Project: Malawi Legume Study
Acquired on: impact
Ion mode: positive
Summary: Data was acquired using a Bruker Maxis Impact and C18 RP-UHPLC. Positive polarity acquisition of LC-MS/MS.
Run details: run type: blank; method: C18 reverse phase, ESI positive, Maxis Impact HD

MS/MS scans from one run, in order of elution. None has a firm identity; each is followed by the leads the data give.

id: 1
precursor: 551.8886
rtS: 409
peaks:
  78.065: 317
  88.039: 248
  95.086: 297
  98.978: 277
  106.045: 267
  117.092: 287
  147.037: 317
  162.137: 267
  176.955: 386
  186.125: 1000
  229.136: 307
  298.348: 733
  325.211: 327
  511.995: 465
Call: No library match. Formula: undetermined. Fragments with one fitting formula: 95.086 C7H11+, 88.039 C3H6NO2+.

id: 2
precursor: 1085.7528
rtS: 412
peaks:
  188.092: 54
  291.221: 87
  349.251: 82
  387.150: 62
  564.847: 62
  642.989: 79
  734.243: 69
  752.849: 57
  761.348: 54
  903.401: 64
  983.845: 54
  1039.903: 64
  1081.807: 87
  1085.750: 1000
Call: Ion formula C54H110NaO19+; adduct and structure open. This ion alone may not settle the call.

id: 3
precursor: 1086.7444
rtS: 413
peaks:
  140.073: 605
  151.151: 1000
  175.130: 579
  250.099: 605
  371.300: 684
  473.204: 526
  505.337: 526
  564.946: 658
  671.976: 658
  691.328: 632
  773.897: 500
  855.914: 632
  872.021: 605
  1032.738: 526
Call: Ion formula probably C52H111N3NaO14P2+. This ion alone may not settle the call.

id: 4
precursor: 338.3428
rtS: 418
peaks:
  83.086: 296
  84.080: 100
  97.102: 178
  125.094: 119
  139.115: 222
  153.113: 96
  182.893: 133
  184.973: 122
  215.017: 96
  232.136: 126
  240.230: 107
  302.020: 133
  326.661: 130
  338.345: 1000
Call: C22H44NO+; most likely C22H43NO as [M+H]+. No structure assigned.

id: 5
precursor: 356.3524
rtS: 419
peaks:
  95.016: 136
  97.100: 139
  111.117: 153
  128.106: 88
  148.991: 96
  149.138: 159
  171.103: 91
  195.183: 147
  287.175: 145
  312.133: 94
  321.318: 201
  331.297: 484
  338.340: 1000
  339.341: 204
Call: Ion formula C22H46NO2+; adduct and structure open.

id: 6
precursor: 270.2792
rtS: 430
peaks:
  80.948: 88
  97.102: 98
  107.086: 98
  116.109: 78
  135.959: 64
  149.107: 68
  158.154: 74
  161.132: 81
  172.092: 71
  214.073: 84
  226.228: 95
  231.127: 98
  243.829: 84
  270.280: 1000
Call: Ion formula probably C17H36NO+.

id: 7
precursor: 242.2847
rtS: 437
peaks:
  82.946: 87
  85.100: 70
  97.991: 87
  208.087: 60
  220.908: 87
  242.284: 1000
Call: Ion formula probably C16H36N+.

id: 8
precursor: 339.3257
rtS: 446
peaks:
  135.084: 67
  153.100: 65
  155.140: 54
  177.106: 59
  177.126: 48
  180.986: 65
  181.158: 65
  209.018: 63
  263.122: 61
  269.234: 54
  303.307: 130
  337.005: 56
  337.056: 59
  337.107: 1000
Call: Ion formula probably C22H43O2+. This scan alone may not settle the call. Some main peaks are unassigned, so the spectrum may be mixed.

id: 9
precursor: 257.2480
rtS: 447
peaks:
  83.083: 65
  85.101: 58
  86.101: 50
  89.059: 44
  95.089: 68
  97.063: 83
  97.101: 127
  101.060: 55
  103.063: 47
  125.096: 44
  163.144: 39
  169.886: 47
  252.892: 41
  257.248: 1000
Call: Ion formula C16H33O2+; adduct and structure open.

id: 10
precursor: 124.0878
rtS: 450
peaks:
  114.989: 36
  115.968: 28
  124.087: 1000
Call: Ion formula probably C6H10N3+. This scan alone may not settle the call.

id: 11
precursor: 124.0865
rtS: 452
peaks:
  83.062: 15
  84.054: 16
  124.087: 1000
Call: Ion formula C6H10N3+; adduct and structure open. This scan alone may not settle the call.

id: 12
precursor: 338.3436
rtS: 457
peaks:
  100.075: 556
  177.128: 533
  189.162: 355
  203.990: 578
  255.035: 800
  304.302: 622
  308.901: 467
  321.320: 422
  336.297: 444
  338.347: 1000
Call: Ion formula C22H44NO+; adduct and structure open. This scan alone may not settle the call.

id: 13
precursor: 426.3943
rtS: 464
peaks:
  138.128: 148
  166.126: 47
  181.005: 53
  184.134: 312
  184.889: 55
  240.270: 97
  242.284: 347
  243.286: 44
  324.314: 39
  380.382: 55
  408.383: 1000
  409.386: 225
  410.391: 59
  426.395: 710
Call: Ion formula C26H52NO3+; adduct and structure open. This scan alone may not settle the call. Estimated probability 0.95.
Fragment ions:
426.395 C26H52NO3+ (precursor)
408.383 C26H50NO2+ (loss of H2O)
242.284 C16H36N+
240.270 C16H34N+
184.134 C10H18NO2+
138.128 C9H16N+

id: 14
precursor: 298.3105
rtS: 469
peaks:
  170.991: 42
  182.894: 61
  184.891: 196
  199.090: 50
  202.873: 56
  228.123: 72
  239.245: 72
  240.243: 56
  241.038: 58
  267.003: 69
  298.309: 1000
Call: Ion formula C19H40NO+; adduct and structure open.

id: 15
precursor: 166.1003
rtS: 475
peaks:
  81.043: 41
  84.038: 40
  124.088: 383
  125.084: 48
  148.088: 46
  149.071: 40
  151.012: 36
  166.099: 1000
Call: C8H12N3O+; most likely C8H11N3O as [M+H]+. No structure assigned. Estimated probability 0.81.
Structure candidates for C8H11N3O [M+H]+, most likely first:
8% CC(=O)Nc1ccc(C)c(N)n1 (in silico)
8% N-(2,4-diaminophenyl)acetamide, CC(=O)Nc1ccc(N)cc1N
4% CC(=O)Nc1nc(N)ccc1C (in silico)
4% CC(=O)Nc1cc(C)cc(N)n1 (in silico)
76% not listed
Fragment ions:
166.099 C8H12N3O+ (precursor)
149.071 C8H9N2O+ (loss of NH3)
148.088 C8H10N3+ (loss of H2O)
124.088 C6H10N3+ (loss of C2H2O)

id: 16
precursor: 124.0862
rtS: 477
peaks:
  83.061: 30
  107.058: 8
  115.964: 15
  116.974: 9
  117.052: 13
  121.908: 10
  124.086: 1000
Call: Ion formula C6H10N3+; adduct and structure open. This scan alone may not settle the call.

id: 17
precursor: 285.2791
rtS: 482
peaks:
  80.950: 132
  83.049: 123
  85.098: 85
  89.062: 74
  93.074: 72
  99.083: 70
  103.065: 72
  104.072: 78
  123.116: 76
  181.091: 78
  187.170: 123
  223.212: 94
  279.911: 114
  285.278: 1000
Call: Ion formula probably C18H37O2+.

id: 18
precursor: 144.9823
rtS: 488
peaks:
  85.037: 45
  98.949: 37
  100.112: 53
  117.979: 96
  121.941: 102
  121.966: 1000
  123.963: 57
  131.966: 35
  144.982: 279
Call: Reads as inorganic or metal-containing ion. Estimated probability 0.80.

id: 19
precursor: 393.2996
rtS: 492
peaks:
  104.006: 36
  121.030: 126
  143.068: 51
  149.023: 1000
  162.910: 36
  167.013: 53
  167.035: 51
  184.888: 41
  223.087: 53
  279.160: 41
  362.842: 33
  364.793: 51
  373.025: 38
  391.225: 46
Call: Ion formula probably C24H41O4+. Estimated probability 0.55.
Fragment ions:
279.160 C16H23O4+
167.035 C8H7O4+
149.023 C8H5O3+
121.030 C7H5O2+

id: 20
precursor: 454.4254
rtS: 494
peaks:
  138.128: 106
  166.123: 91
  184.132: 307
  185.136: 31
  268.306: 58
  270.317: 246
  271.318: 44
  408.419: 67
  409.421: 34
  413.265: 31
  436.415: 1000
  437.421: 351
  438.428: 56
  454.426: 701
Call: [M+H]+ of C28H55NO3; a weak lead is 10-(octadecylamino)-10-oxodecanoic acid, CCCCCCCCCCCCCCCCCCNC(=O)CCCCCCCCC(=O)O or something close to it. Estimated probability 0.67.
Structure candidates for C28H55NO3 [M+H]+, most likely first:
67% 10-(octadecylamino)-10-oxodecanoic acid, CCCCCCCCCCCCCCCCCCNC(=O)CCCCCCCCC(=O)O
33% not listed
Fragment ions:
454.426 C28H56NO3+ (precursor)
436.415 C28H54NO2+ (loss of H2O)
408.419 C27H54NO+ (loss of CH2O2)
270.317 C18H40N+
184.132 C10H18NO2+
166.123 C10H16NO+
138.128 C9H16N+

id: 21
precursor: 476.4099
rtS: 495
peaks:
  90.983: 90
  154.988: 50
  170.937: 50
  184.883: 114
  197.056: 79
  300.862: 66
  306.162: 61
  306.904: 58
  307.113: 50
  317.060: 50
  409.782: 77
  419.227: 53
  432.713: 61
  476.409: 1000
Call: Ion formula C28H55NNaO3+; adduct and structure open. This ion alone may not settle the call.

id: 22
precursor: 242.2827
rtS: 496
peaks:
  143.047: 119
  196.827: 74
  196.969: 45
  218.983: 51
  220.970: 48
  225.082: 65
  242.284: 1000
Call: Ion formula probably C16H36N+. This scan alone may not settle the call.

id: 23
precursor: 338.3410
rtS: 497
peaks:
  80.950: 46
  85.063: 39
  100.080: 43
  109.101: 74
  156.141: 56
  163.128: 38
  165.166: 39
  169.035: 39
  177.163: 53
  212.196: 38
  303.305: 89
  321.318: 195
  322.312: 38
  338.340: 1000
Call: Ion formula probably C22H44NO+.

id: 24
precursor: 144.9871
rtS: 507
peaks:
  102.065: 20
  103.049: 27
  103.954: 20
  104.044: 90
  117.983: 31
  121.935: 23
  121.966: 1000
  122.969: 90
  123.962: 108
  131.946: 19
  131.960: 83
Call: Reads as inorganic or metal-containing ion. Estimated probability 0.80.

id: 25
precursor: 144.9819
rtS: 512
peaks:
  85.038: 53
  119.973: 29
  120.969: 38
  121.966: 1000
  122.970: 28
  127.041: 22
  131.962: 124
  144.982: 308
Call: Reads as inorganic or metal-containing ion. Estimated probability 0.80.

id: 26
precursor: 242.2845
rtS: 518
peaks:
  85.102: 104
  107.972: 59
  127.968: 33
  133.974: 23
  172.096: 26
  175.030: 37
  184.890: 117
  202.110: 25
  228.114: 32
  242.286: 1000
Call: Ion formula C16H36N+; adduct and structure open.

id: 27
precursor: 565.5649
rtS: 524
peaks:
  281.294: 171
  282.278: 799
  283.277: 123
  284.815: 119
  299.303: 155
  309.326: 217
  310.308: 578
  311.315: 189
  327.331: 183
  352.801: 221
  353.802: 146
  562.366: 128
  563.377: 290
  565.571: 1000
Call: Ion formula probably C36H73N2O2+.

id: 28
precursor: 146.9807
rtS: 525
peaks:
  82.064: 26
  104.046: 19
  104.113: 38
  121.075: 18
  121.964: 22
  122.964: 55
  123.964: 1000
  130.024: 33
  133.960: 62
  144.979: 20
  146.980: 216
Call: Reads as inorganic or metal-containing ion. Estimated probability 0.80.

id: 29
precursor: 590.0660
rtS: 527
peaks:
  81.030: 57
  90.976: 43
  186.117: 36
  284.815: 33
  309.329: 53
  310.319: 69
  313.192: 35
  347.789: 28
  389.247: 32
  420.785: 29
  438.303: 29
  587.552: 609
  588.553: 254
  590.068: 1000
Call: Reads as inorganic or metal-containing ion. This scan alone may not settle the call. Estimated probability 0.78.
